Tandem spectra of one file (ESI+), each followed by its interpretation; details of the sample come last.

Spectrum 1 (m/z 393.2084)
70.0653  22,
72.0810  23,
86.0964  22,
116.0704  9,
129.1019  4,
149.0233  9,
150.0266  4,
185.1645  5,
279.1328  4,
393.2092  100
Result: By mass alone: 116.0704 C5H10NO2+, 86.0964 C5H12N+, 72.0810 C4H10N+, 70.0653 C4H8N+. Possible markers: 86.0964 (leucine or isoleucine immonium), 70.0653 (proline immonium). Formula: undetermined. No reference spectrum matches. Observed at 2.4 min.

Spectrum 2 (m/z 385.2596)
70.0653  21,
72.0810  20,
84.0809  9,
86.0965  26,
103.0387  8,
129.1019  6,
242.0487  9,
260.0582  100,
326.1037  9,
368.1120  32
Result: By mass alone: 129.1019 C6H13N2O+, 103.0387 C4H7O3+, 86.0965 C5H12N+, 84.0809 C5H10N+, 72.0810 C4H10N+, 70.0653 C4H8N+. Possible markers: 86.0965 (leucine or isoleucine immonium), 70.0653 (proline immonium). Formula: undetermined. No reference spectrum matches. Observed at 2.4 min.

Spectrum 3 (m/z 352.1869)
60.0447  7 = C2H6NO+,
72.0810  30 = C4H10N+,
86.0964  15 = C5H12N+,
87.0553  6 = C3H7N2O+,
114.0912  8 = C6H12NO+,
120.0806  20 = C8H10N+,
136.0755  7 = C8H10NO+,
159.1127  100 = C7H15N2O2+,
166.0861  18 = C9H12NO2+,
187.1075  23 = C8H15N2O3+
Result: Tentatively Val-Ser-Phe, CC(C)C(N)C(=O)NC(CO)C(=O)NC(Cc1ccccc1)C(=O)O or a related isomer (C17H25N3O5, [M+H]+). Class: Polypeptides. Confidence 0.68. Observed at 2.4 min.
Possible structures for C17H25N3O5 [M+H]+ (probability): Val-Ser-Phe, CC(C)C(N)C(=O)NC(CO)C(=O)NC(Cc1ccccc1)C(=O)O: 68%; Ser-Val-Phe, CC(C)C(NC(=O)C(N)CO)C(=O)NC(Cc1ccccc1)C(=O)O: 4%; other: 28%

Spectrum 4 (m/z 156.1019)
69.0701  25 = C5H9+,
72.9373  31,
95.0855  22 = C7H11+,
97.0648  21 = C6H9O+,
110.0964  12 = C7H12N+,
113.9636  44,
126.0911  14 = C7H12NO+,
131.9742  25,
138.0910  18 = C8H12NO+,
156.1018  100 = C8H14NO2+ (precursor)
Result: The ion is C8H14NO2+. Confidence 0.92. Observed at 2.5 min.

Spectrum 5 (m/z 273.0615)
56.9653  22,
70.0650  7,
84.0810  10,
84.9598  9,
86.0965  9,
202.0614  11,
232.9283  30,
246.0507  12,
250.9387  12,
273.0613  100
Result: Reads as metal adduct ion. Confidence 0.52. Observed at 2.5 min.

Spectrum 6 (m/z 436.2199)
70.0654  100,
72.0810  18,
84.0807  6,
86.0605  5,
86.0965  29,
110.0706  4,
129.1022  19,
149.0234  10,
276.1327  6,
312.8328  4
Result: By mass alone: 129.1022 C6H13N2O+, 86.0965 C5H12N+, 86.0605 C4H8NO+, 84.0807 C5H10N+, 72.0810 C4H10N+, 70.0654 C4H8N+. Possible markers: 86.0965 (leucine or isoleucine immonium), 70.0654 (proline immonium). Candidate ion formulas, none certain: C23H31N3NaO4+ (90% of fragment height). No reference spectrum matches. Observed at 2.5 min.

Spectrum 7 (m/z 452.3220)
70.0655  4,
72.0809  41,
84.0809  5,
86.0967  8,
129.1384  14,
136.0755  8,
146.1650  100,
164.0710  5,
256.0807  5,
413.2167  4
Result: By mass alone: 146.1650 C7H20N3+, 136.0755 C8H10NO+, 129.1384 C7H17N2+, 86.0967 C5H12N+, 84.0809 C5H10N+, 72.0809 C4H10N+. Candidate ion formulas, none certain: C23H42N5O4+ (81% of fragment height). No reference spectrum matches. Observed at 2.5 min.

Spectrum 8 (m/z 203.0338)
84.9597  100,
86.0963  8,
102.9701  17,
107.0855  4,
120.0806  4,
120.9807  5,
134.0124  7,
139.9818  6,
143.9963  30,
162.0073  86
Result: Probably not a sample metabolite as such: calcium adduct ion, CaC5H11N2O4+. Confidence 0.66. Observed at 2.5 min.

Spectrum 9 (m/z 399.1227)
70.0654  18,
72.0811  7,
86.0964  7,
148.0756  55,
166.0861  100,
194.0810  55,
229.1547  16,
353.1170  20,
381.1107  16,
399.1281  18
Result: Losses from the precursor: CH2O2 to 353.1170. By mass alone: 86.0964 C5H12N+, 72.0811 C4H10N+, 70.0654 C4H8N+. Possible markers: 70.0654 (proline immonium). Candidate ion formulas, none certain: C17H23N2O7S+ (91% of fragment height). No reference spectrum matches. Observed at 2.5 min.

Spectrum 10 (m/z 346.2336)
74.0602  7 = C3H8NO+,
86.0964  23 = C5H12N+,
101.0708  15 = C4H9N2O+,
142.1226  7 = C8H16NO+,
143.1179  5 = C7H15N2O+,
180.1017  7 = C10H14NO2+,
187.1440  100 = C9H19N2O2+,
188.1472  5,
215.1390  14 = C10H19N2O3+
Result: Tentatively Thr-Leu-Ile, CCC(C)C(NC(=O)C(CC(C)C)NC(=O)C(N)C(C)O)C(=O)O or a related isomer (C16H31N3O5, [M+H]+). Class: Polypeptides. Confidence 0.52. Observed at 2.5 min.
Possible structures for C16H31N3O5 [M+H]+ (probability): Thr-Ile-Ile, CCC(C)C(NC(=O)C(NC(=O)C(N)C(C)O)C(C)CC)C(=O)O: 13%; Thr-Ile-Leu, CCC(C)C(NC(=O)C(N)C(C)O)C(=O)NC(CC(C)C)C(=O)O: 7%; Thr-Leu-Ile, CCC(C)C(NC(=O)C(CC(C)C)NC(=O)C(N)C(C)O)C(=O)O: 5%; other: 75%

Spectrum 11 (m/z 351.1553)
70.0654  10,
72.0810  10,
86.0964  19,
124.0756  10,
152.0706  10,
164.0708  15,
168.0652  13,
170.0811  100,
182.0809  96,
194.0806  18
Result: By mass alone: 170.0811 C8H12NO3+, 152.0706 C8H10NO2+, 124.0756 C7H10NO+, 86.0964 C5H12N+, 72.0810 C4H10N+, 70.0654 C4H8N+. Possible markers: 86.0964 (leucine or isoleucine immonium). Candidate ion formulas, none certain: C17H23N2O6+ (98% of fragment height). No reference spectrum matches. Observed at 2.5 min.

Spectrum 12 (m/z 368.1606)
84.0810  14 = C5H10N+,
86.0964  14 = C5H12N+,
120.0807  8 = C8H10N+,
130.0651  37 = C9H8N+,
132.0808  25 = C9H10N+,
136.0753  16 = C8H10NO+,
144.0807  35 = C10H10N+,
159.0916  100 = C10H11N2+,
170.0606  29 = C11H8NO+,
351.1328  33 = C20H19N2O4+
Result: [M+H]+ of C20H21N3O4; probably Tryptophyltyrosine, NC(Cc1c[nH]c2ccccc12)C(=O)NC(Cc1ccc(O)cc1)C(=O)O or a near isomer. Class: Carboxylic acids and derivatives. Confidence 0.71. Observed at 2.5 min.
Possible structures for C20H21N3O4 [M+H]+ (probability): Tryptophyltyrosine, NC(Cc1c[nH]c2ccccc12)C(=O)NC(Cc1ccc(O)cc1)C(=O)O: 71%; YW dipeptide, NC(Cc1ccc(O)cc1)C(=O)NC(Cc1c[nH]c2ccccc12)C(=O)O: 4%; other: 25%

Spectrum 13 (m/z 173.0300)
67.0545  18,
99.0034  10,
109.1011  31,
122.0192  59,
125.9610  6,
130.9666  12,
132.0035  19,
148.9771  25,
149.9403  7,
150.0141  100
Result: Reads as inorganic or metal-containing ion. This scan alone may not settle the call. Confidence 0.78. Observed at 2.5 min.

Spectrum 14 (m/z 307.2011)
70.0655  10 = C4H8N+,
84.0811  11 = C5H10N+,
86.0968  24 = C5H12N+,
121.0651  26 = C8H9O+,
122.0966  36 = C8H12N+,
126.0917  9 = C7H12NO+,
164.0709  9 = C9H10NO2+,
182.1172  100 = C10H16NO2+,
188.1284  8 = C9H18NO3+,
247.1809  22 = C15H23N2O+
Result: C17H27N2O3+; most likely C17H26N2O3 as [M+H]+. No structure assigned. This scan alone may not settle the call. Confidence 0.75. Observed at 2.6 min.

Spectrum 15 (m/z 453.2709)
70.0653  6 = C4H8N+,
72.0811  9 = C4H10N+,
84.0808  31 = C5H10N+,
86.0963  6 = C5H12N+,
129.1021  7 = C6H13N2O+,
130.0862  57 = C6H12NO2+,
146.1653  3,
147.1127  100 = C6H15N2O2+
Result: Best ion formula, uncertain: C22H37N4O6+. This ion alone may not settle the call. Confidence 0.81. Observed at 2.6 min.

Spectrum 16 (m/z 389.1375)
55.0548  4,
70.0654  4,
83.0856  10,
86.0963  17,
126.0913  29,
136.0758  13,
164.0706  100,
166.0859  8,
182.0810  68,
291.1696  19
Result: Candidate ion formulas, none certain: C16H25N2O7S+ (93% of fragment height). The first would be C16H24N2O7S as [M+H]+. Under C16H25N2O7S+: fragments: 291.1696 C16H23N2O3+, 182.0810 C9H12NO3+, 166.0859 C9H12NO2+, 164.0706 C9H10NO2+, 136.0758 C8H10NO+, 126.0913 C7H12NO+, 86.0963 C5H12N+, 83.0856 C6H11+, 55.0548 C4H7+. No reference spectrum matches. Observed at 2.6 min.

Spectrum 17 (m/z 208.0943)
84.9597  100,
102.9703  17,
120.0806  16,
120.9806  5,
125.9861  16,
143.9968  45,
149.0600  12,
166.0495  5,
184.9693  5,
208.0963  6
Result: The ion is C9H15NNaO3+. This ion alone may not settle the call. Much of the strong signal is not assigned to this ion. Observed at 2.6 min.

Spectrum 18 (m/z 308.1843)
70.0654  17 = C4H8N+,
72.0808  9 = C4H10N+,
84.0808  17 = C5H10N+,
86.0964  27 = C5H12N+,
121.0646  28 = C8H9O+,
129.1020  11,
164.0703  9 = C9H10NO2+,
188.1281  20 = C9H18NO3+,
190.1228  17 = C12H16NO+,
308.1846  100 = C17H26NO4+ (precursor)
Result: Best ion formula, uncertain: C17H26NO4+. This scan alone may not settle the call. Confidence 0.70. Observed at 2.6 min.

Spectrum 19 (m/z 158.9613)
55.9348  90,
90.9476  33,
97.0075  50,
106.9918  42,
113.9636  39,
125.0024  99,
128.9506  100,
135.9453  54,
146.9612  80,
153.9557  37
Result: Reads as inorganic or metal-containing ion. Confidence 0.80. Observed at 2.6 min.

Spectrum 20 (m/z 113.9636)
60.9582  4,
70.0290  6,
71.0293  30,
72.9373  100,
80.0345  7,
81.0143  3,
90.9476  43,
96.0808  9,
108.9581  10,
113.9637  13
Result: Probably not a sample metabolite as such: iron adduct ion, FeC2H4NO+. Confidence 0.97. Observed at 2.6 min.

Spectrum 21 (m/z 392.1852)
56.0499  16 = C3H6N+,
70.0654  40 = C4H8N+,
86.0964  34 = C5H12N+,
104.0529  35 = C4H10NS+,
136.0757  22 = C8H10NO+,
149.0233  100 = C8H5O3+,
188.0745  18 = C8H14NO2S+,
233.0960  21 = C9H17N2O3S+,
233.1291  18 = C13H17N2O2+,
261.0898  19 = C10H17N2O4S+
Result: C16H30N3O6S+; most likely C16H29N3O6S as [M+H]+. No structure assigned. Confidence 0.78. Observed at 2.6 min.

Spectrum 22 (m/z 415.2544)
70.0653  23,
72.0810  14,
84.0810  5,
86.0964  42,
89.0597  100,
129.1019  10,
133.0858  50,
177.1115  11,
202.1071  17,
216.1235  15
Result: By mass alone: 133.0858 C6H13O3+, 89.0597 C4H9O2+, 86.0964 C5H12N+, 84.0810 C5H10N+, 72.0810 C4H10N+, 70.0653 C4H8N+. Possible markers: 133.0858 (polyethylene glycol unit), 89.0597 (polyethylene glycol unit), 86.0964 (leucine or isoleucine immonium). Candidate ion formulas, none certain: C19H35N4O6+ (95% of fragment height). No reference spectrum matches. Observed at 2.6 min.

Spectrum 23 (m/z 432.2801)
86.0964  10,
87.0442  4 = C4H7O2+,
89.0597  100 = C4H9O2+ from *CCOCCO,
133.0858  62 = C6H13O3+ from *CCOCCOCCO,
177.1119  17 = C8H17O4+ from *CCOCCOCCOCCO,
415.2539  11 = C18H39O10+
Result: Likely Nonaethylene glycol, OCCOCCOCCOCCOCCOCCOCCOCCOCCO (C18H38O10, [M+NH4]+). Class: Organooxygen compounds. Confidence 0.76. Observed at 2.6 min.
Possible structures for C18H38O10 [M+NH4]+ (probability): Nonaethylene glycol, OCCOCCOCCOCCOCCOCCOCCOCCOCCO: 76%; other: 24%

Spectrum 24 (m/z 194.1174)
58.0655  18 = C3H8N+,
107.0489  2,
131.0851  2,
135.0438  54 = C8H7O2+,
138.1281  2,
194.1173  100 = C11H16NO2+ (precursor)
Result: [M]+ of C11H16NO2; best candidate, uncertain: (4-carboxyphenyl)methyl-trimethylazanium, C[N+](C)(C)Cc1ccc(C(=O)O)cc1. Confidence 0.56. Observed at 2.6 min.
Possible structures for C11H16NO2 [M]+ (probability): (4-carboxyphenyl)methyl-trimethylazanium, C[N+](C)(C)Cc1ccc(C(=O)O)cc1: 56%; (3-carboxyphenyl)methyl-trimethylazanium, C[N+](C)(C)Cc1cccc(C(=O)O)c1: 6%; other: 38%

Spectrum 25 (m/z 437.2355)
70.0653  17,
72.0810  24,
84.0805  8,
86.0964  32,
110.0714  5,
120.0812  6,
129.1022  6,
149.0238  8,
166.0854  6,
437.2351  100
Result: By mass alone: 129.1022 C6H13N2O+, 120.0812 C8H10N+, 110.0714 C5H8N3+, 86.0964 C5H12N+, 84.0805 C5H10N+, 72.0810 C4H10N+, 70.0653 C4H8N+. Possible markers: 120.0812 (phenylalanine immonium), 110.0714 (histidine immonium), 86.0964 (leucine or isoleucine immonium). Formula: undetermined. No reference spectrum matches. Observed at 2.6 min.

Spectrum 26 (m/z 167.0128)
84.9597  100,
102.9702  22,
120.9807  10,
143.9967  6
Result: Reads as inorganic or metal-containing ion. Confidence 0.80. Observed at 2.6 min.

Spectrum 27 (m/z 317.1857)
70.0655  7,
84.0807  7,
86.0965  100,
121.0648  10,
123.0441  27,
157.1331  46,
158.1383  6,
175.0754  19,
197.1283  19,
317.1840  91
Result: Candidate ion formulas, none certain: C18H25N2O3+ (83% of fragment height). The first would be C18H24N2O3 as [M+H]+. Under C18H25N2O3+: fragment formulas: 197.1283 C10H17N2O2+, 175.0754 C11H11O2+, 157.1331 C8H17N2O+, 123.0441 C7H7O2+, 121.0648 C8H9O+, 86.0965 C5H12N+, 84.0807 C5H10N+, 70.0655 C4H8N+. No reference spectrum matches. Observed at 2.6 min.

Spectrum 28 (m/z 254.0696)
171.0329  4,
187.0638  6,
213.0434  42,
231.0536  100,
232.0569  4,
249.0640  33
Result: Reads as metal adduct ion. Confidence 0.73. Observed at 2.6 min.

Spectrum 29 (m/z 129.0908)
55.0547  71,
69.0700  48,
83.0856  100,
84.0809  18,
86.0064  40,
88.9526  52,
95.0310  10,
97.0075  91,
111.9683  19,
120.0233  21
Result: Losses from the precursor: CH2O2 to 83.0856, C2H4O2 to 69.0700. By mass alone: 84.0809 C5H10N+, 83.0856 C6H11+, 69.0700 C5H9+, 55.0547 C4H7+. Possible markers: 84.0809 (lysine or pipecolate immonium). Formula: undetermined. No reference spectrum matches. Observed at 2.7 min.

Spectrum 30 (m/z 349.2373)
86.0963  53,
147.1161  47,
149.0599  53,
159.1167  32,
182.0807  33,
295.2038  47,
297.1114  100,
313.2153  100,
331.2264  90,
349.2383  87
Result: Losses from the precursor: H2O to 331.2264, 2 H2O to 313.2153. By mass alone: 159.1167 C12H15+, 147.1161 C11H15+, 86.0963 C5H12N+. Possible markers: 86.0963 (leucine or isoleucine immonium). Formula: undetermined. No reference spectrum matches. Observed at 2.7 min.

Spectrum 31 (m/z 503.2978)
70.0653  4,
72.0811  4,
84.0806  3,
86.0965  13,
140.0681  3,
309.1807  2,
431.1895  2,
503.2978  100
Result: By mass alone: 86.0965 C5H12N+, 84.0806 C5H10N+, 72.0811 C4H10N+, 70.0653 C4H8N+. Possible markers: 86.0965 (leucine or isoleucine immonium), 84.0806 (lysine or pipecolate immonium), 70.0653 (proline immonium). Formula: undetermined. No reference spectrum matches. Observed at 2.7 min.

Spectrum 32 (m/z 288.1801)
84.0809  8 = C5H10N+,
86.0962  7 = C5H12N+,
101.0596  17 = C5H9O2+,
126.0909  5 = C7H12NO+,
128.0704  100 = C6H10NO2+,
145.1008  5 = C11H13+,
156.0652  63 = C7H10NO3+,
174.0758  65 = C7H12NO4+,
237.9081  5,
288.1794  17 = C14H26NO5+ (precursor)
Result: C14H26NO5+; most likely C14H25NO5 as [M+H]+. No structure assigned. Confidence 0.81. Observed at 2.7 min.
Possible structures for C14H25NO5 [M+H]+ (probability): CC(C)(C)OC(=O)N1CCCC(C(=O)OCCCO)C1 (in silico): 12%; O=C(OCCCCCCCO)C1CCCN(C(=O)O)C1 (in silico): 4%; other: 84%

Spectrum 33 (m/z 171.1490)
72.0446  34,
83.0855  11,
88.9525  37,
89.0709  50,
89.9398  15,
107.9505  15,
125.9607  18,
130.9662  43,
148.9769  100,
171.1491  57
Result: Best ion formula, uncertain: C9H19N2O+. Much of the strong signal is not assigned to this ion. Observed at 2.7 min.

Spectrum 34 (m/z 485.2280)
70.0654  17 = C4H8N+,
72.0808  9 = C4H10N+,
86.0963  23 = C5H12N+,
180.1025  16 = C10H14NO2+,
294.1477  6 = C19H20NO2+,
295.1547  28 = C16H23O5+,
363.2062  16 = C23H27N2O2+,
423.2277  100 = C25H31N2O4+,
424.2318  8,
439.2195  7
Result: Best ion formula, uncertain: C26H33N2O7+. Confidence 0.50. Observed at 2.7 min.

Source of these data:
Species: Rattus norvegicus
Mass spectrometer: maXis
Study design: Fecal metabolomics of male F344 rats fed a control diet or a prebiotic Test diet, sampled at postnatal days 70 and 91. Some rats were exposed to inescapable tail shock stress before the second sampling. The study asks whether diet and stress change the fecal metabolome.
Method: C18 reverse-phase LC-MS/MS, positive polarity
Material: feces
Title: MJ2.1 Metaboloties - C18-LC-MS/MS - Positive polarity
Keywords: MJ2.1 metabolites
